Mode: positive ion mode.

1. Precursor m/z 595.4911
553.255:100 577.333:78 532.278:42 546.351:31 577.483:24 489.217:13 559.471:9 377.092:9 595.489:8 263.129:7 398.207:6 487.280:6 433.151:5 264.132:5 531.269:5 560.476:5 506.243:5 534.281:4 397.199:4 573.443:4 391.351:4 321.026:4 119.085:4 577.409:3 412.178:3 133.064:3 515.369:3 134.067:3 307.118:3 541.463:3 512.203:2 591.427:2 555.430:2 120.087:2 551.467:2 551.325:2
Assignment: Ion formula probably C36H67O6+. Another ion of the same compound would help confirm this. Much of the strong signal is not assigned to this ion. RT 2.3 min.

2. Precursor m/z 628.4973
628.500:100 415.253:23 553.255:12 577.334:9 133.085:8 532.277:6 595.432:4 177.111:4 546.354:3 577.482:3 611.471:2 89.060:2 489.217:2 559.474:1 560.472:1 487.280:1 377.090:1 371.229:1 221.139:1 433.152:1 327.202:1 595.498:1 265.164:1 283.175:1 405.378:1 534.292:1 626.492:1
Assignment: Tentatively CCCCCCCCCCCCCCOCCOCCOCCOCCOCCOCCOCCOCCOCCO or a related isomer (C32H66O10, [M+NH4]+). RT 2.3 min.

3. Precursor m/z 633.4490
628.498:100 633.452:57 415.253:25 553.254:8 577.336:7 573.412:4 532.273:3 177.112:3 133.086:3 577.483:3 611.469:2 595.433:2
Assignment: Ion formula probably C32H66NaO10+. Another ion of the same compound would help confirm this. Much of the strong signal is not assigned to this ion. RT 2.3 min.

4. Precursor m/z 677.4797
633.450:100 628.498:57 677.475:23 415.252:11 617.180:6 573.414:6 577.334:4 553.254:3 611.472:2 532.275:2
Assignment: Likely formula C34H70O11 ([M+Na]+, ion C34H70NaO11+). Another ion of the same compound would help confirm this. RT 2.3 min.
Annotated peaks: 415.252 C18H39O10+; 633.450 C32H66NaO10+ (loss of C2H4O); 677.475 C34H70NaO11+ precursor

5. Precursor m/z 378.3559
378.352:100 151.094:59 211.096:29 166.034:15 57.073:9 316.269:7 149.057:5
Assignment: Ion formula probably C21H48NO4+. This scan alone may not settle the call. RT 2.3 min.

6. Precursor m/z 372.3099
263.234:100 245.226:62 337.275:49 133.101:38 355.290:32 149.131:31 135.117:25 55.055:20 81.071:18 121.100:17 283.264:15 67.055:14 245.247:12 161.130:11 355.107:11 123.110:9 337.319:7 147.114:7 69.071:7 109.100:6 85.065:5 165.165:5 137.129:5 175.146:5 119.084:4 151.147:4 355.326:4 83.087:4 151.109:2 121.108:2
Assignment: Ion formula C21H42NO4+; adduct and structure open. RT 2.3 min.
Annotated peaks: 55.055 C4H7+; 67.055 C5H7+; 81.071 C6H9+; 85.065 C5H9O+; 109.100 C8H13+; 119.084 C9H11+; 121.100 C9H13+; 133.101 C10H13+; 135.117 C10H15+; 165.165 C12H21+; 245.226 C18H29+; 245.247 C15H33O2+; 283.264 C18H35O2+ (loss of C3H7NO2); 337.275 C21H37O3+ (loss of H2O + NH3)

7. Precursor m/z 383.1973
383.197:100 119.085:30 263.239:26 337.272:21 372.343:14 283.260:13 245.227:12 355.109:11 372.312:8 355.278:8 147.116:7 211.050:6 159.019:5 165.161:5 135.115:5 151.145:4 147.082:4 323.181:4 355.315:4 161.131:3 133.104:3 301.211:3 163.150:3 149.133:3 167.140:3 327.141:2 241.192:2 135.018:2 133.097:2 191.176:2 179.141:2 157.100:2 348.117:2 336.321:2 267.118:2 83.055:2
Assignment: Small ions: 149.133 C11H17+, 119.085 C9H11+. RT 2.4 min.

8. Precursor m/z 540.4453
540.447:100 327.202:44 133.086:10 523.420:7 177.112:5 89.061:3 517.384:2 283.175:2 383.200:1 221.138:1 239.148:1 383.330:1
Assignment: Likely formula C28H58O8 ([M+NH4]+, ion C28H62NO8+). RT 2.4 min.
Annotated peaks: 327.202 C14H31O8+; 523.420 C28H59O8+ (loss of NH3); 540.447 C28H62NO8+ precursor
Possible structures for C28H58O8 [M+NH4]+ (probability): CCCCCCCCCCCCCCOCCOCCOCCOCCOCCOCCOCCO: 0.26; CCCCCCCCCCCCC(C)OCCOCCOCCOCCOCCOCCOCCO (in silico): 0.06; not listed: 0.68

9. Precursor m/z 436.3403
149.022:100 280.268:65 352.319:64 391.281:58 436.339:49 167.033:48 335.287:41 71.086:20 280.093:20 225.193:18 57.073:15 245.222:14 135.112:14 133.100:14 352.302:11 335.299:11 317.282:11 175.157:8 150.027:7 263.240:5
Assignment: Ion formula probably C26H46NO4+. RT 2.4 min.

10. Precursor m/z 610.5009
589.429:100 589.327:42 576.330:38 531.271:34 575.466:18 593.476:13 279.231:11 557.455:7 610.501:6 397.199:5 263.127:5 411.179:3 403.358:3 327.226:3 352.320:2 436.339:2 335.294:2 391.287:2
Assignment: Ion formula probably C36H68NO6+. This scan alone may not settle the call. Much of the strong signal is not assigned to this ion. RT 2.4 min.

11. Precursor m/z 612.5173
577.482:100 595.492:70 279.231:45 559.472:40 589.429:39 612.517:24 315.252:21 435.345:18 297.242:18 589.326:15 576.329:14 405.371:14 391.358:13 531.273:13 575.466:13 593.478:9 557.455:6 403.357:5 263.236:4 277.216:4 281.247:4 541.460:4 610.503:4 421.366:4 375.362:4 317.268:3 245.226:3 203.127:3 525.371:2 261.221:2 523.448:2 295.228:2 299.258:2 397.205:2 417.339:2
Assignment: Likely formula C36H66O6 ([M+NH4]+, ion C36H70NO6+). RT 2.4 min.
Annotated peaks: 263.236 C18H31O+; 277.216 C18H29O2+; 279.231 C18H31O2+; 281.247 C18H33O2+; 297.242 C18H33O3+; 315.252 C18H35O4+; 391.358 C26H47O2+; 405.371 C27H49O2+; 559.472 C36H63O4+ (loss of 2 H2O + NH3); 577.482 C36H65O5+ (loss of H2O + NH3); 595.492 C36H67O6+ (loss of NH3); 612.517 C36H70NO6+ precursor

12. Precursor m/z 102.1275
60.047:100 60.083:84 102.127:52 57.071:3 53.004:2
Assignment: Ion formula probably C6H16N+. Much of the strong signal is not assigned to this ion. RT 2.4 min.

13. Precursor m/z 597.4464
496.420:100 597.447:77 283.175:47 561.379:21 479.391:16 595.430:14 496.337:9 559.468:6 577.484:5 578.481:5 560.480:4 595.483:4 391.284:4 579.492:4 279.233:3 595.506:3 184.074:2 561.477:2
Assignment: Ranked ion formulas (unconfirmed): C33H61N2O7+, score 0.10. RT 2.5 min.

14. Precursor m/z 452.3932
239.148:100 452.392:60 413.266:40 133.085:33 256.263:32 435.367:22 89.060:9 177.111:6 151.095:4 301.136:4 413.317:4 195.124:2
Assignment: Tentatively CCCCCCCCCCCCCCOCCOCCOCCOCCOCCO or a related isomer (C24H50O6, [M+NH4]+). RT 2.5 min.
Annotated peaks: 151.095 C6H15O4+; 239.148 C10H23O6+; 435.367 C24H51O6+ (loss of NH3); 452.392 C24H54NO6+ precursor
Possible structures for C24H50O6 [M+NH4]+ (probability): CCCCCCCCCCCCCCOCCOCCOCCOCCOCCO: 0.43; CCCCCCCCCCCCC(C)OCCOCCOCCOCCOCCO (in silico): 0.05; not listed: 0.52

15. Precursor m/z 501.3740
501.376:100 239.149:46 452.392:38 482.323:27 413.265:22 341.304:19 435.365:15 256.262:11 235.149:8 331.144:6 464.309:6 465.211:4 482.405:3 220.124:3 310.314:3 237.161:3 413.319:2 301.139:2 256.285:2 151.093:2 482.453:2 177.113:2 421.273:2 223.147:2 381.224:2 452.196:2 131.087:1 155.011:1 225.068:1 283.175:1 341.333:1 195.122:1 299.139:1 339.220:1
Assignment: Ion formula probably C26H54NaO7+. This scan alone may not settle the call. RT 2.5 min.

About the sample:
Source: Homo sapiens
Study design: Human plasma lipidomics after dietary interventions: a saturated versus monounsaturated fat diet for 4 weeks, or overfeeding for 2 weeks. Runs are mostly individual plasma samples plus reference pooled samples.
Sample metadata: material: plasma
Study: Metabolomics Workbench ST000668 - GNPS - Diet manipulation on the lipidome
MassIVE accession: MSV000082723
